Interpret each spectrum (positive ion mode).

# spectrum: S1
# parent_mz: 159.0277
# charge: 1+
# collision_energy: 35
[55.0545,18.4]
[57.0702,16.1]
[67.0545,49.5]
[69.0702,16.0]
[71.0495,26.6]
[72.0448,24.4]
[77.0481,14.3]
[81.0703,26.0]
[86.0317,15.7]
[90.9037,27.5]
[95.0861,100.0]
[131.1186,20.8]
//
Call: Composition C5H4N4NaO+; not identified further. Another ion of the same compound would help confirm this. Much of the strong signal is not assigned to this ion. The spectrum may be mixed. Eluted at 1.8 min.

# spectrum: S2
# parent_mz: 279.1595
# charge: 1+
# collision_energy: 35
[57.0703,9.2] <C4H9+>
[149.0240,100.0] <C8H5O3+>
[219.0582,5.1]
//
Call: Likely Dibutyl phthalate, CCCCOC(=O)c1ccccc1C(=O)OCCCC or a close isomer (C16H22O4, [M+H]+). Class: Benzene and substituted derivatives. Eluted at 1.8 min.
Possible structures for C16H22O4 [M+H]+ (probability): Dibutyl phthalate, CCCCOC(=O)c1ccccc1C(=O)OCCCC: 82%; Diisobutyl phthalate, CC(C)COC(=O)c1ccccc1C(=O)OCC(C)C: 6%; not listed: 12%

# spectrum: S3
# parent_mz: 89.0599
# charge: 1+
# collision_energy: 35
[61.0288,100.0] <C2H5O2+>
//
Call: [M+H]+ of C4H8O2; a weak lead is Ethyl acetate, CCOC(C)=O or something close to it. Eluted at 1.8 min.
Possible structures for C4H8O2 [M+H]+ (probability): Ethyl acetate, CCOC(C)=O: 48%; not listed: 52%

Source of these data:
Organism or sample type: Vibrio cholerae
Instrument: Thermo Fusion Orbitrap
Method: rp pos
Strain: N16961 background
Material: bacterial cells
Genotype: wild type
Sample metadata: sample source: Bacterial origin
Study: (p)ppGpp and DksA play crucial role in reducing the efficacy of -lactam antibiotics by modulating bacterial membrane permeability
